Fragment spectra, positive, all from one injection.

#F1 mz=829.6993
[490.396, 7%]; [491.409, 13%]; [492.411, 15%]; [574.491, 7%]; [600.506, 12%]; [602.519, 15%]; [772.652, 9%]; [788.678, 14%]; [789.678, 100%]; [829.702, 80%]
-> The ion is C51H93N2O6+. This ion alone may not settle the call. Observed at 9.4 min.

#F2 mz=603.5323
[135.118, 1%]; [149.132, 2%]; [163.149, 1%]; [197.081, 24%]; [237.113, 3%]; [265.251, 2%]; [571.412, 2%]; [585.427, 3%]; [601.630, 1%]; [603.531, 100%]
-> Candidate ion formulas, none certain: C39H71O4+ 0.64. The first would be C39H70O4 as [M+H]+. Under C39H71O4+: assigned ions: 237.113 C13H17O4+, 197.081 C10H13O4+, 163.149 C12H19+, 149.132 C11H17+, 135.118 C10H15+. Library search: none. Observed at 9.4 min.

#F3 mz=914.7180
[599.502, 53%] = C39H67O4+; [601.517, 67%] = C39H69O4+; [603.533, 25%] = C39H71O4+; [613.481, 9%] = C39H65O5+; [615.497, 90%] = C39H67O5+; [617.512, 84%] = C39H69O5+; [818.612, 12%]; [879.742, 42%]; [897.752, 100%]; [903.769, 62%]
-> Ion formula probably C59H96NO6+. Estimated probability 0.89. Observed at 9.4 min.

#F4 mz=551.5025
[467.408, 5%] = C29H55O4+ (C6H12 lost); [493.425, 17%] = C31H57O4+ (C4H10 lost); [521.455, 100%] = C33H61O4+ (C2H6 lost); [551.500, 35%] = C35H67O4+ (precursor)
-> Ion formula probably C35H67O4+. Estimated probability 0.87. Observed at 9.8 min.

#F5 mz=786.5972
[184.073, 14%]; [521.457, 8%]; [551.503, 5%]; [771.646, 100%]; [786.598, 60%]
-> Ion formula probably C44H85NO8P+. Some main peaks are unassigned, so the spectrum may be mixed. Observed at 9.8 min.

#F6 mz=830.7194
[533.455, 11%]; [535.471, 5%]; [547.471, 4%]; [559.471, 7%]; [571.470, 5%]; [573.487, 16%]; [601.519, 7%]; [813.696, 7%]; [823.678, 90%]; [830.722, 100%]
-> The ion is C52H96NO6+. Observed at 9.8 min.

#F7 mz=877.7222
[547.471, 24%]; [549.487, 21%]; [571.472, 6%]; [575.500, 5%] = C35H68NaO4+; [595.472, 8%]; [597.485, 7%] = C37H66NaO4+; [601.515, 5%] = C37H70NaO4+; [623.502, 9%]; [868.735, 6%]; [877.726, 100%] = C55H98NaO6+ (precursor)
-> Ion formula probably C55H98NaO6+. Estimated probability 0.56. Observed at 9.9 min.

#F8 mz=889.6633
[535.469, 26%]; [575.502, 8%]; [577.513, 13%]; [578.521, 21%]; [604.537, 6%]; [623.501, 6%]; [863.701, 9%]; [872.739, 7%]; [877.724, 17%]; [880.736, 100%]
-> Ion formula probably C55H94KO6+. This ion alone may not settle the call. Observed at 9.9 min.

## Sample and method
Species: Rattus norvegicus
Preparation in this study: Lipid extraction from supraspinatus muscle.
Sample metadata: time: 60 days after surgery; setting: left shoulder; material: supraspinatus muscle; health: rotator cuff tear
Dataset: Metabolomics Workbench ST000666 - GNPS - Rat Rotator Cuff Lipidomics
